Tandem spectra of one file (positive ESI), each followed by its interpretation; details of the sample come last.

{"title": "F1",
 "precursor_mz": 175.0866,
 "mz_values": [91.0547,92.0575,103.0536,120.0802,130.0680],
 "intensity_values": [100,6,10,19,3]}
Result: Likely formula C10H10N2O ([M+H]+, ion C10H11N2O+). (p = 0.82). Observed at 2.7 min.

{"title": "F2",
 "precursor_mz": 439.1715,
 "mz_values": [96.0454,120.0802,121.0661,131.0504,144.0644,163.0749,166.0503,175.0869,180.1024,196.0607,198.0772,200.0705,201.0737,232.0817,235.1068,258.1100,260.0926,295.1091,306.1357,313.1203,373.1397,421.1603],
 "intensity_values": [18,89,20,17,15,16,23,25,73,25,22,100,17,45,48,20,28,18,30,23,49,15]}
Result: Losses from the precursor: H2O to 421.1603. Peaks explained: 373.1397 C19H21N2O6+, 235.1068 C12H15N2O3+, 232.0817 C9H14NO6+. Tentative composition C20H27N2O9+. Likely class: Carboxylic acids and derivatives. (p = 0.86). Observed at 2.8 min.

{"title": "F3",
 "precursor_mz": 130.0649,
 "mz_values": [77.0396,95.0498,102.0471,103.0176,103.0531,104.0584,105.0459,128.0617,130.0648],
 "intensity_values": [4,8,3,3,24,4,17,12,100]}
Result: Losses from the precursor: HCN to 103.0531. The ion is C9H8N+. A better scan would help confirm this. Observed at 2.2 min.

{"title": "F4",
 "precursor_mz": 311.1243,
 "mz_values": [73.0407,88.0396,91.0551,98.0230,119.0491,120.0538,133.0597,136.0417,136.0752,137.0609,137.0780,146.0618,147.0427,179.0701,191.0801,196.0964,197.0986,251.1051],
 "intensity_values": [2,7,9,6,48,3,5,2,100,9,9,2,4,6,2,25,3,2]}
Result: Tentatively COC(=O)C(Cc1ccc(O)cc1)NC(=O)C(N)CC(=O)O or a related isomer (C14H18N2O6, [M+H]+). Likely class: Carboxylic acids and derivatives. (p = 0.52). Observed at 2.0 min.
Candidates for C14H18N2O6 [M+H]+, with the chance of each: COC(=O)C(Cc1ccc(O)cc1)NC(=O)C(N)CC(=O)O (35%) | something else (65%)

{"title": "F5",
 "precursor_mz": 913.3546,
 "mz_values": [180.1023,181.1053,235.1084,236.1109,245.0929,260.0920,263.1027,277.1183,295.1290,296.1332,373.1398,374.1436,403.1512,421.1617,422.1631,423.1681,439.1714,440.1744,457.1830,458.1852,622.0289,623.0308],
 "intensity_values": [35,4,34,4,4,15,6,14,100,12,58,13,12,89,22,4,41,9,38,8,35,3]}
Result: Tentative composition C40H57N4O20+. Another ion of the same compound would help confirm this. (p = 0.66). Observed at 2.8 min.

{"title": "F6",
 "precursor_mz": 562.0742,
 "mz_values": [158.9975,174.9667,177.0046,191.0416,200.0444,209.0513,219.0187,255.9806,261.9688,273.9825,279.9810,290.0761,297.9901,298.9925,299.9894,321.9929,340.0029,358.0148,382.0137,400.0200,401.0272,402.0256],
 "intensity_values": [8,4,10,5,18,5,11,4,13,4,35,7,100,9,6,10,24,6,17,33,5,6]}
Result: Losses from the precursor: C6H10O5 to 400.0200. No formula scored well. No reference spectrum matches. Observed at 0.4 min.

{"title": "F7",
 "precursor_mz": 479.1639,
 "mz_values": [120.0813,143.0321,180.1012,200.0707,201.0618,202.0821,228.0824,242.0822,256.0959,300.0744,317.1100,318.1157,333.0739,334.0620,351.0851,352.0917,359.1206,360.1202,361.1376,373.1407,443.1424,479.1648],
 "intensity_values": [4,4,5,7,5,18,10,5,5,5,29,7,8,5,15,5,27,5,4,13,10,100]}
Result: Losses from the precursor: 2 H2O to 443.1424, C6H10O5 to 317.1100. No formula scored well. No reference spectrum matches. Observed at 3.2 min.

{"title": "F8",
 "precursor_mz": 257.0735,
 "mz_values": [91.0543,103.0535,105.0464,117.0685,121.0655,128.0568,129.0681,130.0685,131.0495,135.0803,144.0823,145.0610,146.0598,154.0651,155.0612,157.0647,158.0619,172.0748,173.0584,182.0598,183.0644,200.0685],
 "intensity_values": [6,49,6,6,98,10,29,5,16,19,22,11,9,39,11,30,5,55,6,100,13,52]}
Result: Low-mass fragments fit 145.0610 C5H9N2O3+, 103.0535 C8H7+, 91.0543 C7H7+. No formula scored well. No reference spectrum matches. Observed at 3.0 min.

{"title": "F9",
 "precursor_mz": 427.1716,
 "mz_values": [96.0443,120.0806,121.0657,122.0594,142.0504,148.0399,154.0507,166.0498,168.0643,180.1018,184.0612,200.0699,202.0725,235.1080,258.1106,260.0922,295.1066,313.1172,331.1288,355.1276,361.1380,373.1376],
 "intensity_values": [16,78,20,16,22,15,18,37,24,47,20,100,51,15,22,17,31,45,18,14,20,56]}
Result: Likely formula C19H26N2O9 ([M+H]+, ion C19H27N2O9+). Likely class: Carboxylic acids and derivatives. (p = 0.84). Observed at 3.3 min.
Candidates for C19H26N2O9 [M+H]+, with the chance of each: COC(=O)C(Cc1ccccc1)NC(=O)C(CC(=O)O)NCC(=O)C(O)C(O)CO (in silico) (8%) | COC(=O)C(Cc1ccccc1)NC(=O)C(CC(=O)O)NCC1(O)OCC(O)C1O (in silico) (4%) | something else (88%)

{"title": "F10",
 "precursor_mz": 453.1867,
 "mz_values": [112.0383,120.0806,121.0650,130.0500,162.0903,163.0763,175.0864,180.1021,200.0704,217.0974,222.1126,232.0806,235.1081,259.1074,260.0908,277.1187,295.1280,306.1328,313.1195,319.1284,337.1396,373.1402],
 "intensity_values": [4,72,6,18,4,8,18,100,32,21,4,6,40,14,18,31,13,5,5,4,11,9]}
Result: Formula candidates: C21H29N2O9+ (score 0.51, explains 91%). The first would be C21H28N2O9 as [M+H]+. Assuming C21H29N2O9+: assigned ions: 277.1187 C14H17N2O4+, 235.1081 C12H15N2O3+, 217.0974 C12H13N2O2+. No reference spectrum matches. Observed at 3.5 min.

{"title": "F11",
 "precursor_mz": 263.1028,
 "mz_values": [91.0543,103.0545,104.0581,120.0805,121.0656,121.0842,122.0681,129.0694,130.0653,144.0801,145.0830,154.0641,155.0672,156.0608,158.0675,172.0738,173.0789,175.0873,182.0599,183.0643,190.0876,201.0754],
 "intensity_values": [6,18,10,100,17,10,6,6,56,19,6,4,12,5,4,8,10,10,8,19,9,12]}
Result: Tentative composition C13H15N2O4+. Likely class: Carboxylic acids and derivatives. (p = 0.69). Observed at 2.6 min.
Candidates, with the chance of each: O=C(O)CC1NC(=O)C(Cc2ccccc2)NC1=O as [M+H]+ (26%) | Asp-Phe, NC(CC(=O)O)C(=O)NC(Cc1ccccc1)C(=O)O as [M+H-H2O]+ (7%) | something else (67%)

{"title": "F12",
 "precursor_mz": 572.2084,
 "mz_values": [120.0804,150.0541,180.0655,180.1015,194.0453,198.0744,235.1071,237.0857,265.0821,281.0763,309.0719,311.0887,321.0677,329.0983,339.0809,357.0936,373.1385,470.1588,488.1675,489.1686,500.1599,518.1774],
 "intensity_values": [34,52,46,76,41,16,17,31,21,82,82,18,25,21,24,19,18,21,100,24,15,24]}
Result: Losses from the precursor: 3 H2O to 518.1774. No formula scored well. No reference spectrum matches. Observed at 3.3 min.

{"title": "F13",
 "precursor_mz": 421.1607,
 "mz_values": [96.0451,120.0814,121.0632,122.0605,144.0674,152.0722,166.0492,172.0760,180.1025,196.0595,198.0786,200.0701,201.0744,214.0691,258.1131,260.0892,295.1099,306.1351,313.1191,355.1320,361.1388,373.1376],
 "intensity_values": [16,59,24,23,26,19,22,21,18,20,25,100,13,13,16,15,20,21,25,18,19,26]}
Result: Losses from the precursor: C2H4O2 to 361.1388. Tentative composition C20H25N2O8+. Another ion of the same compound would help confirm this. (p = 0.83). Observed at 2.9 min.

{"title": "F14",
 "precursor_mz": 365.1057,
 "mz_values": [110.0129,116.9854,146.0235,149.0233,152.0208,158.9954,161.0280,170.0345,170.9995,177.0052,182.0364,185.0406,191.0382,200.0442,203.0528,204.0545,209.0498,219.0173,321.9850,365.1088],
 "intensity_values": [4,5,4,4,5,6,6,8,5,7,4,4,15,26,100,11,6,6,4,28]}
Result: Losses from the precursor: C6H10O5 to 203.0528. Likely formula C12H22O11 ([M+Na]+, ion C12H22NaO11+). Likely class: Organooxygen compounds. (p = 0.81). Observed at 0.4 min.

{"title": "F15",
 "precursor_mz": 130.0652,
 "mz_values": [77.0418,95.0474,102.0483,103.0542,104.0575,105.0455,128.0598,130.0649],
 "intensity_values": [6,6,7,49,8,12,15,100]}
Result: Losses from the precursor: HCN to 103.0542. Tentative composition C9H8N+. This spectrum alone may not be enough to confirm it. Observed at 2.8 min.

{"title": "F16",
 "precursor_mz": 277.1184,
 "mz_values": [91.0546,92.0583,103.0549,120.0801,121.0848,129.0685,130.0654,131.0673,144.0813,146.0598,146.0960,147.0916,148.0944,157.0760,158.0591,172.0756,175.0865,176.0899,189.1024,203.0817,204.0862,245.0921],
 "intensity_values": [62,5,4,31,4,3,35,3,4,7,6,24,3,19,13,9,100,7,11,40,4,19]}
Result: Losses from the precursor: CH4O to 245.0921. Tentatively methyl 2-[(2S,5S)-5-benzyl-3,6-dioxopiperazin-2-yl]acetate, COC(=O)CC1NC(=O)C(Cc2ccccc2)NC1=O or a related isomer (C14H16N2O4, [M+H]+). Likely class: Carboxylic acids and derivatives. (p = 0.57). Observed at 3.5 min.
Candidates for C14H16N2O4 [M+H]+, with the chance of each: methyl 2-[(2S,5S)-5-benzyl-3,6-dioxopiperazin-2-yl]acetate, COC(=O)CC1NC(=O)C(Cc2ccccc2)NC1=O (57%) | something else (43%)

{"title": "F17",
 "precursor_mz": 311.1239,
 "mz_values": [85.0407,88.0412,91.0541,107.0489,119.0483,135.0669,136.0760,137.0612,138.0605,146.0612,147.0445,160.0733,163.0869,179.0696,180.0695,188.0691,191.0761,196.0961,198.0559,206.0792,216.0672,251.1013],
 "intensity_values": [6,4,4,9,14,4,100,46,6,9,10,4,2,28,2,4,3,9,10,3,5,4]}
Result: Tentatively COC(=O)C(Cc1ccc(O)cc1)NC(=O)C(N)CC(=O)O or a related isomer (C14H18N2O6, [M+H]+). Likely class: Carboxylic acids and derivatives. (p = 0.52). Observed at 1.3 min.
Candidates for C14H18N2O6 [M+H]+, with the chance of each: COC(=O)C(Cc1ccc(O)cc1)NC(=O)C(N)CC(=O)O (42%) | something else (58%)

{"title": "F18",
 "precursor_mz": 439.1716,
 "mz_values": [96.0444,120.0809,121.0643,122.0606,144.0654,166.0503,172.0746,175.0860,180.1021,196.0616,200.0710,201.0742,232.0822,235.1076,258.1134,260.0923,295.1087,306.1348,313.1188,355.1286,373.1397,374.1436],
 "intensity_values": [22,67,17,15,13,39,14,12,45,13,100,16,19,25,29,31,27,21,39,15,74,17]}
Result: Tentative composition C20H27N2O9+. Likely class: Carboxylic acids and derivatives. (p = 0.86). Observed at 3.2 min.

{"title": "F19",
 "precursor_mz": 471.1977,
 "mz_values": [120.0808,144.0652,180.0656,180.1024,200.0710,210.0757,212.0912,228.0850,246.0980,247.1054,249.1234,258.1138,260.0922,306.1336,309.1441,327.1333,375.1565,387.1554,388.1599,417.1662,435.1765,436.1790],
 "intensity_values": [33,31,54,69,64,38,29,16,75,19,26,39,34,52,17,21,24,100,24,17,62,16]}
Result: Losses from the precursor: 2 H2O to 435.1765, 3 H2O to 417.1662, C6H10O5 to 309.1441. Formula candidates: C21H31N2O10+ (score 0.81, explains 95%). Assuming C21H31N2O10+: fragment formulas: 435.1765 C21H27N2O8+, 387.1554 C20H23N2O6+, 246.0980 C10H16NO6+. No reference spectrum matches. Observed at 3.4 min.

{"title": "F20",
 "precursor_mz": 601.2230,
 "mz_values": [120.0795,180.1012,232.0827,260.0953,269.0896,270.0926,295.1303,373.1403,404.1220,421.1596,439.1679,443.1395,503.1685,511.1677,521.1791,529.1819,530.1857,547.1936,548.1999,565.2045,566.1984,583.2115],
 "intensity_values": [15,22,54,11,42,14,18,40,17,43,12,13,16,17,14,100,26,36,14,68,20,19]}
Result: Losses from the precursor: H2O to 583.2115, C6H10O5 to 439.1679, C6H12O6 to 421.1596. No formula scored well. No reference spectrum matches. Observed at 3.5 min.

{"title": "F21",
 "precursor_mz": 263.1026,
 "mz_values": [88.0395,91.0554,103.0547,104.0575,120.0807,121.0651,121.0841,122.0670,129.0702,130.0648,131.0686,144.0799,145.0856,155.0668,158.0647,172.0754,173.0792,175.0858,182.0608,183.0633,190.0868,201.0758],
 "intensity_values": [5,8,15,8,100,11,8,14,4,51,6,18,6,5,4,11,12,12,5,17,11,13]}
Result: Main product ions: 144.0799 C10H10N+, 130.0648 C9H8N+. Tentative composition C13H15N2O4+. Likely class: Carboxylic acids and derivatives. (p = 0.69). Observed at 2.1 min.
Candidates, with the chance of each: O=C(O)CC1NC(=O)C(Cc2ccccc2)NC1=O as [M+H]+ (26%) | Asp-Phe, NC(CC(=O)O)C(=O)NC(Cc1ccccc1)C(=O)O as [M+H-H2O]+ (7%) | something else (67%)

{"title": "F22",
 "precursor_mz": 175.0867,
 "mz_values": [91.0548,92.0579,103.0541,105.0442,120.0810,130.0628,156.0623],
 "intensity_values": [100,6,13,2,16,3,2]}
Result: Likely formula C10H10N2O ([M+H]+, ion C10H11N2O+). (p = 0.82). Observed at 2.1 min.
Candidates for C10H10N2O [M+H]+, with the chance of each: N-(cyanomethyl)-2-phenylacetamide, N#CCNC(=O)Cc1ccccc1 (14%) | something else (86%)

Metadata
Source given for the study: food metagenome
Instrument: maXis
Preparation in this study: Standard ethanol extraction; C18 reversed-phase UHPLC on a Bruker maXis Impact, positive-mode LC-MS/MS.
Material: zero calorie sweetener
Method: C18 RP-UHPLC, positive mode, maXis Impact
Extract: ethanol
Dataset: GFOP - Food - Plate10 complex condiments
Tags: Global FoodOmics, GFOP, food, complex, condiment, metabolome
